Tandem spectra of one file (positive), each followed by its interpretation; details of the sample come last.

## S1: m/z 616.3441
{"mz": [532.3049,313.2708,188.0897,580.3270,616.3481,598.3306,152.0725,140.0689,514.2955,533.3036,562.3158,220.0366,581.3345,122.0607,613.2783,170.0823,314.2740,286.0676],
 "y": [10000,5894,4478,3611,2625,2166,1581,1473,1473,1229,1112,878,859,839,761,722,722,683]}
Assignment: C27H55NO12P+; most likely C27H54NO12P as [M+H]+. No structure assigned. Likely class: Glycerophospholipids. It comes off at 249 s.
Chance of each structure for C27H54NO12P [M+H]+: CCCCCCCCCCCCCCCC(=O)OCC(O)COP(=O)(O)OCCNCC1(O)OCC(O)C(O)C1O 0.20; CCCCCCCCCCCCCCCC(=O)OC(CO)COP(=O)(O)OCCNCC1(O)OCC(O)C(O)C1O 0.12; other 0.68
Peak assignments: m/z 598.3306 C27H53NO11P+ loss of H2O; m/z 533.3036 C23H50O11P+ loss of C4H5NO; m/z 514.2955 C26H44NO9+; m/z 313.2708 C19H37O3+; m/z 188.0897 C8H14NO4+; m/z 140.0689 C7H10NO2+

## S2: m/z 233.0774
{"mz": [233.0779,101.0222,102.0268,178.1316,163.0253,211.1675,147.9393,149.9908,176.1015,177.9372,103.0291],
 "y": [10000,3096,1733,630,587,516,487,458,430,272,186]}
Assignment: Tentative composition C11H14NaO4+. Another ion of the same compound would help confirm this. It comes off at 250 s.

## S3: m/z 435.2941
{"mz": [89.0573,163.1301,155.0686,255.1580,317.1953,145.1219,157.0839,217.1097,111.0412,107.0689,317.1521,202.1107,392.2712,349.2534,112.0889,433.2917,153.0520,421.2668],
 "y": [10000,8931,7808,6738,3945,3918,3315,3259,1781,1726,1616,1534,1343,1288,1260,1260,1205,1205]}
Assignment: Small ions: 145.1219 C8H17O2+, 107.0689 C4H11O3+. It comes off at 250 s.

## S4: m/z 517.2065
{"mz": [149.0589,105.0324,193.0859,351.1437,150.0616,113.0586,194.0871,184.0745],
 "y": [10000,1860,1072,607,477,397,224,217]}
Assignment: C27H33O10+; most likely C27H32O10 as [M+H]+. No structure assigned. Likely class: Benzene and substituted derivatives. It comes off at 252 s.
Chance of each structure for C27H32O10 [M+H]+: O=C(CCCC(=O)OCCOCCOC(=O)c1ccccc1)OCCOCCOC(=O)c1ccccc1 (in silico) 0.15; CC(C)(C(=O)OCCOCCOC(=O)c1ccccc1)C(=O)OCCOCCOC(=O)c1ccccc1 (in silico) 0.03; other 0.82
Peak assignments: m/z 149.0589 C9H9O2+; m/z 105.0324 C7H5O+

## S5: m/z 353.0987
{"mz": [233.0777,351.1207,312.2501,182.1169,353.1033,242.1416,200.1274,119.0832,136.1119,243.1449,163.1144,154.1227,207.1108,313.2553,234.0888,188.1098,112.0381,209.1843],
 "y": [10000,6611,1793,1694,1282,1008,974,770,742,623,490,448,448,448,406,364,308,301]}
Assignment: Tentative composition C18H18NaO6+. It comes off at 256 s.

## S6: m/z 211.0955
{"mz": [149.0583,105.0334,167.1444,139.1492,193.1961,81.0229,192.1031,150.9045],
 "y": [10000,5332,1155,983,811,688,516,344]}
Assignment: Tentatively 2-(2-Hydroxyethoxy)ethyl benzoate, O=C(OCCOCCO)c1ccccc1 or a related isomer (C11H14O4, [M+H]+). It comes off at 257 s.
Chance of each structure for C11H14O4 [M+H]+: 2-(2-Hydroxyethoxy)ethyl benzoate, O=C(OCCOCCO)c1ccccc1 0.43; other 0.57
Peak assignments: m/z 149.0583 C9H9O2+ loss of C2H6O2; m/z 105.0334 C7H5O+

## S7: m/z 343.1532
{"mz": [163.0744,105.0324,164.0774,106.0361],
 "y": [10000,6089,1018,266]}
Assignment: [M+H]+ of C20H22O5; best candidate, uncertain: Di(propylene glycol) dibenzoate, CC(COCC(C)OC(=O)c1ccccc1)OC(=O)c1ccccc1. It comes off at 269 s.
Chance of each structure for C20H22O5 [M+H]+: Di(propylene glycol) dibenzoate, CC(COCC(C)OC(=O)c1ccccc1)OC(=O)c1ccccc1 0.61; 2-(2-benzoyloxypropoxy)propyl benzoate, CC(COC(=O)c1ccccc1)OCC(C)OC(=O)c1ccccc1 0.11; 3-(3-benzoyloxypropoxy)propyl benzoate, O=C(OCCCOCCCOC(=O)c1ccccc1)c1ccccc1 0.10; 2-(1-benzoyloxypropan-2-yloxy)propyl benzoate, CC(COC(=O)c1ccccc1)OC(C)COC(=O)c1ccccc1 0.09; other 0.09
Peak assignments: m/z 163.0744 C10H11O2+; m/z 105.0324 C7H5O+

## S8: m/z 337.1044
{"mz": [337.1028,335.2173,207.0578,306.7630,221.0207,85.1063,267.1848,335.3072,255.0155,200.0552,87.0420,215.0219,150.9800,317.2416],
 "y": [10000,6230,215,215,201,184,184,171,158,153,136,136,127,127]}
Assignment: Tentative composition C20H17O5+. A better scan would help confirm this. It comes off at 273 s.

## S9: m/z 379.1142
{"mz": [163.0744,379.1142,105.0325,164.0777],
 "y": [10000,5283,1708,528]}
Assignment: C20H20NaO6+; most likely C20H20O6 as [M+Na]+. No structure assigned. Likely class: Benzene and substituted derivatives. It comes off at 275 s.
Chance of each structure for C20H20O6 [M+Na]+: CC(COC(=O)C(C)OC(=O)c1ccccc1)OC(=O)c1ccccc1 (in silico) 0.06; CC(COC(=O)c1ccccc1)OC(=O)C(C)OC(=O)c1ccccc1 (in silico) 0.04; other 0.90
Peak assignments: m/z 379.1142 C20H20NaO6+ (precursor); m/z 163.0744 C10H11O2+; m/z 105.0325 C7H5O+

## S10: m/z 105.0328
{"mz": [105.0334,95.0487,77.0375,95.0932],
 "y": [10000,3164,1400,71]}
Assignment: Tentative composition C7H5O+. May be an in-source fragment. It comes off at 280 s.

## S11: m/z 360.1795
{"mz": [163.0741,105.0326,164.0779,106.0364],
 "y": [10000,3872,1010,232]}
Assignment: [M+NH4]+ of C20H22O5; best candidate, uncertain: Di(propylene glycol) dibenzoate, CC(COCC(C)OC(=O)c1ccccc1)OC(=O)c1ccccc1. Likely class: Benzene and substituted derivatives. It comes off at 282 s.
Chance of each structure for C20H22O5 [M+NH4]+: Di(propylene glycol) dibenzoate, CC(COCC(C)OC(=O)c1ccccc1)OC(=O)c1ccccc1 0.63; 2-(2-benzoyloxypropoxy)propyl benzoate, CC(COC(=O)c1ccccc1)OCC(C)OC(=O)c1ccccc1 0.14; 2-(1-benzoyloxypropan-2-yloxy)propyl benzoate, CC(COC(=O)c1ccccc1)OC(C)COC(=O)c1ccccc1 0.06; 3-(3-benzoyloxypropoxy)propyl benzoate, O=C(OCCCOCCCOC(=O)c1ccccc1)c1ccccc1 0.04; other 0.13
Peak assignments: m/z 163.0741 C10H11O2+; m/z 105.0326 C7H5O+

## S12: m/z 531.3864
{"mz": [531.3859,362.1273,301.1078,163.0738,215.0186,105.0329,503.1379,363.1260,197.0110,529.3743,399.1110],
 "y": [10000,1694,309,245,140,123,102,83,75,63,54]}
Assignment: Tentative composition C27H56NaO8+. Another ion of the same compound would help confirm this. It comes off at 285 s.

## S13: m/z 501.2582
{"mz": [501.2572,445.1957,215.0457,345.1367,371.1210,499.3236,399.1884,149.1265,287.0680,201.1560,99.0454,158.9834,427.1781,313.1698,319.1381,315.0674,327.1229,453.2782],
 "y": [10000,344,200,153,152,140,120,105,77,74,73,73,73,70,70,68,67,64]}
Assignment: Small ions: 149.1265 C6H17N2O2+. It comes off at 294 s.

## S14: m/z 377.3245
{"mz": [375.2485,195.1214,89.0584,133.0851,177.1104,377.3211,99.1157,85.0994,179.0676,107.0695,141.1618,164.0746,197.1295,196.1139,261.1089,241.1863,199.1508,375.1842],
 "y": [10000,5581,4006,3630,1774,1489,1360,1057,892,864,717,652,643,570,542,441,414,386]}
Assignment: C21H45O5+; most likely C21H44O5 as [M+H]+. No structure assigned. Likely class: Organooxygen compounds. A better scan would help confirm this. It comes off at 295 s.
Chance of each structure for C21H44O5 [M+H]+: 2-[2-[2-(2-tridecoxyethoxy)ethoxy]ethoxy]ethanol, CCCCCCCCCCCCCOCCOCCOCCOCCO 0.39; 2-[2-[2-[2-(11-methyldodecoxy)ethoxy]ethoxy]ethoxy]ethanol, CC(C)CCCCCCCCCCOCCOCCOCCOCCO 0.04; other 0.57
Peak assignments: m/z 377.3211 C21H45O5+ (precursor); m/z 195.1214 C8H19O5+; m/z 141.1618 C10H21+; m/z 107.0695 C4H11O3+; m/z 99.1157 C7H15+

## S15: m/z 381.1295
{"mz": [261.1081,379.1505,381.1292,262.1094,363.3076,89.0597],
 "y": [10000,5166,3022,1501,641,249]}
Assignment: Tentative composition C20H22NaO6+. It comes off at 297 s.
Peak assignments: m/z 381.1292 C20H22NaO6+ (precursor); m/z 261.1081 C13H18NaO4+

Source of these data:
Sample origin: Homo sapiens
MS platform: maXis
Extract: 90% ethanol
Material: feces (swab extract)
Study: AMG 500 09202016
